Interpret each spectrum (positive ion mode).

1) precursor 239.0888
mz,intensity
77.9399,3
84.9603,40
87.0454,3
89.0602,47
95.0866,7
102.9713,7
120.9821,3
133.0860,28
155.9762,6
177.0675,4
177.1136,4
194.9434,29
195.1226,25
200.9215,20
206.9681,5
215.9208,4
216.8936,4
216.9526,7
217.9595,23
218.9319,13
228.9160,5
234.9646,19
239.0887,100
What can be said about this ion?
Likely inorganic or metal-containing ion. This scan alone may not settle the call. Retention 0.3 min.

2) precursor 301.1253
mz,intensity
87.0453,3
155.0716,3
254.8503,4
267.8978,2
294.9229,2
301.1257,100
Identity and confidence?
Ion formula probably C12H22NaO7+. This scan alone may not settle the call. Retention 0.3 min.

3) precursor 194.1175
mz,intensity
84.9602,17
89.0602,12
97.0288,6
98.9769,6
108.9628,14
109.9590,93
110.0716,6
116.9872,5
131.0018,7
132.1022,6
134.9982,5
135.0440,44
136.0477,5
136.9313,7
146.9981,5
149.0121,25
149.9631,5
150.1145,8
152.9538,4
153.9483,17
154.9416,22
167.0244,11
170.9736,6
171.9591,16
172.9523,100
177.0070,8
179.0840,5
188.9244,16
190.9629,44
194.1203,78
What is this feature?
Losses from the precursor: C3H9N to 135.0440. Fragments with one fitting formula: 97.0288 C5H5O2+, 89.0602 C4H9O2+. Formula: undetermined. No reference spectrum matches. Retention 0.3 min.

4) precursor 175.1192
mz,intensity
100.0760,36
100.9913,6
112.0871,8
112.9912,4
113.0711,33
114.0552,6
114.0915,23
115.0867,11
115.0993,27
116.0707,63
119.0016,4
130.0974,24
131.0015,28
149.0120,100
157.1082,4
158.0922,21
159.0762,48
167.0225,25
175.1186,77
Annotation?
The ion is C6H15N4O2+. Retention 0.3 min.

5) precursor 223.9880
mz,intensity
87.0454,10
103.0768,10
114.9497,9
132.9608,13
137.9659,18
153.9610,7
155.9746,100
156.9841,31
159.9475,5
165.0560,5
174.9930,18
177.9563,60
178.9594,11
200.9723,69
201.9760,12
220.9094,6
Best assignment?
Likely inorganic or metal-containing ion. Retention 0.2 min.

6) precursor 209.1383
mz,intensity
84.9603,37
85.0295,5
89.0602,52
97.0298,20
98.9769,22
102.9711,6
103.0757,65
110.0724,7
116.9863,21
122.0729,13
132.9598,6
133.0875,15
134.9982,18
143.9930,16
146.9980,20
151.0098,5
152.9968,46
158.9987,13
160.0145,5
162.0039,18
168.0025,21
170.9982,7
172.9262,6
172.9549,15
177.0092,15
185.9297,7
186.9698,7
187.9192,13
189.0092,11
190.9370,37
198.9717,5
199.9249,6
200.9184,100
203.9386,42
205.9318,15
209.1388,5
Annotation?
Ion C9H21O5+, likely [M+H]+ of C9H20O5; structure open. Some main peaks are unassigned, so the spectrum may be mixed. Retention 0.3 min.

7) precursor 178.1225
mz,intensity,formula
88.0230,2,
91.0547,15,C7H7+
102.9496,3,
119.0493,45,C8H7O+
120.0540,5,
121.0663,2,
131.9759,3,
132.1035,2,
132.9602,3,
137.9659,3,
141.9607,3,
155.9746,17,
156.9775,3,
172.9527,4,
174.9848,12,
178.1225,100,C11H16NO+ (precursor)
Which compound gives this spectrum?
Ion formula probably C11H16NO+. Retention 0.2 min.

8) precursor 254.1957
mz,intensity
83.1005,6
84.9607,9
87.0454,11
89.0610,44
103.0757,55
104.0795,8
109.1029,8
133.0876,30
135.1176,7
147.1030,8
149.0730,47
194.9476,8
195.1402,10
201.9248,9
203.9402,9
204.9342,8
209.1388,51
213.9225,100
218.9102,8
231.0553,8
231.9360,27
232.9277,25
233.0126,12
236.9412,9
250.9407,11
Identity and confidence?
Losses from the precursor: C2H7N to 209.1388. Fragments with one fitting formula: 135.1176 C10H15+. Formula: undetermined. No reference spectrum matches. Retention 0.3 min.

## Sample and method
Source: Homo sapiens
Acquired on: Q Exactive
Study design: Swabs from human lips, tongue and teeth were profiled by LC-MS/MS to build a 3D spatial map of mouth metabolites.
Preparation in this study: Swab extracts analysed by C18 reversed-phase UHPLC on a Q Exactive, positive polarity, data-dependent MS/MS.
Material: mouth swab
Method: C18 RP-UHPLC, Q Exactive, positive mode
Study: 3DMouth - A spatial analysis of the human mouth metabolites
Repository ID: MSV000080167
